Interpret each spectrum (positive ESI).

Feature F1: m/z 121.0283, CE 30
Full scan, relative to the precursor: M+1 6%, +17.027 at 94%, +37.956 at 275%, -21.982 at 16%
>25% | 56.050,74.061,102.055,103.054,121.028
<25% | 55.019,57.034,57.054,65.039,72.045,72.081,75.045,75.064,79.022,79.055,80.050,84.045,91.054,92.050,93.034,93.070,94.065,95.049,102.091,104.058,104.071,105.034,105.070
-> Tentative composition C7H5O2+. The call may need more than this one scan. Some main peaks are unassigned, so the spectrum may be mixed. RT 12.2 min.

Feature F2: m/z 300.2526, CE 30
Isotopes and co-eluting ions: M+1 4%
>25% | 102.092,123.117 [C9H15+],145.049,282.279,298.310
<25% | 57.071 [C4H9+],62.061,67.055 [C5H7+],69.070,71.086 [C5H11+],81.070 [C6H9+],83.086,84.081,88.076,95.086 [C7H11+],97.102,107.086,124.120,128.107,163.148,206.101,231.096,232.101,257.269,258.269,272.294,285.686,300.255 [C17H34NO3+ (precursor)]
-> Tentative composition C17H34NO3+. Estimated probability 0.81. RT 12.1 min.

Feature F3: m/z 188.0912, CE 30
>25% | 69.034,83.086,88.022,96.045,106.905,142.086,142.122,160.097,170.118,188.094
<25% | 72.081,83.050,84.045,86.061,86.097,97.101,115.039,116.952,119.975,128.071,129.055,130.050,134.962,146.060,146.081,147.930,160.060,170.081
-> Neutral losses: CH2O2 to 142.086. By mass alone: 170.081 C8H12NO3+, 146.081 C6H12NO3+, 130.050 C5H8NO3+, 129.055 C6H9O3+, 128.071 C6H10NO2+, 115.039 C5H7O3+, 96.045 C5H6NO+, 86.097 C5H12N+, 86.061 C4H8NO+, 84.045 C4H6NO+, 83.086 C6H11+, 83.050 C5H7O+, 72.081 C4H10N+, 69.034 C4H5O+. Often a marker: 86.097 (leucine or isoleucine immonium), 84.045 (glutamate or glutamine fragment); isomers are possible. The spectrum may be mixed. RT 12.0 min.

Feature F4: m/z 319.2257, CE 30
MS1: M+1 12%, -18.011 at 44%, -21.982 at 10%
>25% | 60.045,67.055 [C5H7+],113.060 [C6H9O2+],117.070 [C9H9+],119.086 [C9H11+],131.086 [C10H11+],175.148 [C13H19+],189.163 [C14H21+],256.264,257.266,282.258,301.215,319.225 [C20H31O3+ (precursor)]
<25% | 71.086 [C5H11+],81.070 [C6H9+],93.070 [C7H9+],101.060 [C5H9O2+],105.070 [C8H9+],129.054 [C6H9O3+],129.070 [C10H9+],133.101 [C10H13+],147.116 [C11H15+],173.132 [C13H17+],185.132 [C14H17+],187.148 [C14H19+],279.063,283.206 [C20H27O+],283.263
-> Ion formula C20H31O3+; adduct and structure open. Estimated probability 0.91. RT 12.2 min.

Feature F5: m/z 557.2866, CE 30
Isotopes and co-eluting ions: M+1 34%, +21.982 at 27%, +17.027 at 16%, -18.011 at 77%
>25% | 67.055 [C5H7+],79.055 [C6H7+],81.070 [C6H9+],91.055 [C7H7+],93.070 [C7H9+],95.086 [C7H11+],98.985 [H4O4P+],104.107,105.070 [C8H9+],119.085 [C9H11+],131.086 [C10H11+],133.101 [C10H13+],145.101 [C11H13+],155.010 [C3H8O5P+],173.021 [C3H10O6P+],385.272
<25% | 107.086 [C8H11+],117.070 [C9H9+],121.101 [C9H13+],129.070 [C10H9+],143.086 [C11H11+],157.101 [C12H13+],159.116 [C12H15+],171.117 [C13H15+],173.133 [C13H17+],197.132 [C15H17+],293.225 [C15H34O3P+],311.237 [C22H31O+]
-> A weak lead: LPG 22:6, C28H45O9P, [M+H]+. Estimated probability 0.62. RT 12.2 min.

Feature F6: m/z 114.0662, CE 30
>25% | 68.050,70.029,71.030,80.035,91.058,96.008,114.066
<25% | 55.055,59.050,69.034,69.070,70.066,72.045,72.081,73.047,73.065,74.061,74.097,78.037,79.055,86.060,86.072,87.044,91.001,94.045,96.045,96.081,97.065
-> Tentative composition C4H8N3O+. The call may need more than this one scan. The spectrum may be mixed. RT 12.2 min.

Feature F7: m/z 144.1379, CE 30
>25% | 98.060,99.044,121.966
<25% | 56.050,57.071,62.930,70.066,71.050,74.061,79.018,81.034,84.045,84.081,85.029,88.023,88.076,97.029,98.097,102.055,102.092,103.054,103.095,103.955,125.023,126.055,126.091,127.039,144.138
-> Likely formula C8H17NO ([M+H]+, ion C8H18NO+). Some main peaks are unassigned, so the spectrum may be mixed. The spectrum may be mixed. RT 12.2 min.

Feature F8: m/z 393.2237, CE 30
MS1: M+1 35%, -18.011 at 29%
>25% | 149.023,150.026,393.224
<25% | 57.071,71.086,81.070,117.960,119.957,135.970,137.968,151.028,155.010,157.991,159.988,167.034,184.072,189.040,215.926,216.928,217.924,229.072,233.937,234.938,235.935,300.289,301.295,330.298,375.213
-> Tentative composition C20H34NaO6+. The call may need more than this one scan. RT 12.1 min.

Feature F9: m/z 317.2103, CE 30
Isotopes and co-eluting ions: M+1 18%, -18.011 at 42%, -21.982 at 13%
>25% | 60.045,299.200 [C20H27O2+]
<25% | 57.071 [C4H9+],67.055 [C5H7+],69.070 [C5H9+],71.086 [C5H11+],81.070 [C6H9+],83.086 [C6H11+],95.086 [C7H11+],99.080 [C6H11O+],109.102 [C8H13+],121.101 [C9H13+],133.101 [C10H13+],169.101 [C13H13+],173.132 [C13H17+],185.096 [C13H13O+],201.127 [C14H17O+],211.111,215.143 [C15H19O+],229.195 [C17H25+],245.189,253.194,255.175 [C18H23O+],271.205,280.262,281.190 [C20H25O+],298.274,317.211 [C20H29O3+ (precursor)]
-> Ion formula C20H29O3+; adduct and structure open. Estimated probability 0.99. RT 12.1 min.

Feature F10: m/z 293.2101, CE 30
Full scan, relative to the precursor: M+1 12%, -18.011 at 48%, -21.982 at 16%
>25% | 71.086 [C5H11+],81.070 [C6H9+],107.085 [C8H11+],138.128,151.111 [C10H15O+],275.201 [C18H27O2+]
<25% | 69.070 [C5H9+],83.086 [C6H11+],95.050 [C6H7O+],95.086 [C7H11+],99.081 [C6H11O+],102.092,105.070 [C8H9+],119.085 [C9H11+],121.101 [C9H13+],123.080 [C8H11O+],123.117 [C9H15+],125.096 [C8H13O+],131.086 [C10H11+],147.117 [C11H15+],149.024,149.096 [C10H13O+],163.112 [C11H15O+],165.128 [C11H17O+],177.127 [C12H17O+],202.107,276.206,293.207
-> Tentative composition C18H29O3+. Estimated probability 0.83. RT 12.0 min.

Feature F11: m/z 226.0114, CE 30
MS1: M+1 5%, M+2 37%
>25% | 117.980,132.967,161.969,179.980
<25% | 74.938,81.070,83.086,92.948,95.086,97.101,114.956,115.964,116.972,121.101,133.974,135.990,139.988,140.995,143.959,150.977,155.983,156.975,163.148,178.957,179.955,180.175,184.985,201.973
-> Likely inorganic or metal-containing ion. Estimated probability 0.80. RT 12.2 min.

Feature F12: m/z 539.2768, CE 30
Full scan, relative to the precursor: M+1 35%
>25% | 155.010 [C3H8O5P+],184.073 [C9H12O4+•],311.237 [C22H31O+]
<25% | 67.055 [C5H7+],79.055 [C6H7+],81.070 [C6H9+],91.054 [C7H7+],93.070 [C7H9+],95.086 [C7H11+],98.984 [H4O4P+],104.107,105.070 [C8H9+],119.085 [C9H11+],121.101 [C9H13+],129.054 [C6H9O3+],131.085 [C10H11+],133.101 [C10H13+],145.101 [C11H13+],157.100 [C12H13+],159.116 [C12H15+],185.133 [C14H17+],199.148 [C15H19+],201.162,209.132 [C16H17+],213.164 [C16H21+],269.226 [C20H29+],293.227 [C22H29+],385.273 [C25H37O3+]
-> Tentative composition C28H44O8P+. This ion alone may not settle the call. Estimated probability 0.67. RT 12.2 min.

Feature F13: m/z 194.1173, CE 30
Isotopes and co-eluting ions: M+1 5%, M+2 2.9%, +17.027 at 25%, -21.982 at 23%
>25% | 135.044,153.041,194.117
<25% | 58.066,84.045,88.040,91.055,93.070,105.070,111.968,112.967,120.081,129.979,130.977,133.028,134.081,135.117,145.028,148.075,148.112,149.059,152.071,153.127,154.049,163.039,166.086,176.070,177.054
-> Tentative composition C11H16NO2+. RT 12.1 min.

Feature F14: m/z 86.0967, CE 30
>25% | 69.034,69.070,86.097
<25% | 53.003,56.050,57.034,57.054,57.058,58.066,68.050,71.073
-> Likely formula C5H11N ([M+H]+, ion C5H12N+). RT 12.2 min.

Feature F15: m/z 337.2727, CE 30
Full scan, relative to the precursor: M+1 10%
>25% | 67.055 [C5H7+],69.071 [C5H9+],81.070 [C6H9+],83.086 [C6H11+],95.086 [C7H11+],142.938,255.063
<25% | 55.055 [C4H7+],57.034 [C3H5O+],57.071 [C4H9+],71.086 [C5H11+],79.055 [C6H7+],93.070 [C7H9+],97.065,97.101 [C7H13+],107.085 [C8H11+],109.101 [C8H13+],111.117 [C8H15+],119.086,121.101 [C9H13+],123.117 [C9H15+],133.101 [C10H13+],135.117 [C10H15+],149.133 [C11H17+],189.004,256.066,296.090,337.272 [C21H37O3+ (precursor)]
-> Ion formula C21H37O3+; adduct and structure open. Estimated probability 1.00. RT 12.2 min.

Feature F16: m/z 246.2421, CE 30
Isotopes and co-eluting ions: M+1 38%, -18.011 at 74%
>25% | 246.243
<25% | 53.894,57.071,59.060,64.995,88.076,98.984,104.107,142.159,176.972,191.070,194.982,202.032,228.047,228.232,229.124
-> Neutral losses: H2O to 228.232. By mass alone: 142.159 C9H20N+, 104.107 C5H14NO+, 88.076 C4H10NO+. Often a marker: 104.107 (choline); isomers are possible. RT 12.2 min.

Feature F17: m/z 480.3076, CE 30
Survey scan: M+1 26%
>25% | 62.061 [C2H8NO+],104.107 [C5H14NO+],339.288
<25% | 57.071,69.070 [C5H9+],83.086 [C6H11+],86.097 [C5H12N+],88.040 [C3H6NO2+],89.059,95.086 [C7H11+],109.102 [C8H13+],155.011 [C3H8O5P+],184.073 [C5H15NO4P+],308.294,340.293,397.417
-> Ion formula C23H47NO7P+; adduct and structure open. Class: Glycerophospholipids. Estimated probability 1.00. RT 12.1 min.

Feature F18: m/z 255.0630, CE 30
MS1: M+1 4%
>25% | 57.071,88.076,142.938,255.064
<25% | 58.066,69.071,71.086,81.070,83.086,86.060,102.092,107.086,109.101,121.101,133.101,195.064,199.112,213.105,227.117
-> By mass alone: 102.092 C5H12NO+, 88.076 C4H10NO+, 86.060 C4H8NO+, 83.086 C6H11+, 81.070 C6H9+, 71.086 C5H11+, 69.071 C5H9+, 58.066 C3H8N+. RT 12.1 min.

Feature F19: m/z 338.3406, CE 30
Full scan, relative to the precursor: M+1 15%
>25% | 55.055 [C4H7+],57.071 [C4H9+],67.055 [C5H7+],69.070 [C5H9+],71.086 [C5H11+],81.070 [C6H9+],83.086 [C6H11+],85.102 [C6H13+],93.070 [C7H9+],95.086 [C7H11+],97.101 [C7H13+],101.060,107.086 [C8H11+],109.101 [C8H13+],111.044,111.117 [C8H15+],121.101 [C9H13+],123.117 [C9H15+],129.054,135.116 [C10H15+],147.065,256.066
<25% | 57.034 [C3H5O+],83.050 [C5H7O+],97.065 [C6H9O+],119.086 [C9H11+],257.060,338.341 [C22H44NO+ (precursor)]
-> Likely the lipid FA 22:1 amide (C22H43NO, [M+H]+). Estimated probability 0.80. RT 12.1 min.

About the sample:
Organism or sample type: Mus musculus
Mass spectrometer: Thermo Q Exactive Orbitrap
Run details: material: kidney; treatment: unilateral ischemia-reperfusion (UIR); strain: C57BL/6; method: positive mode; time: day 21 after surgery; surgery: UIR
Study: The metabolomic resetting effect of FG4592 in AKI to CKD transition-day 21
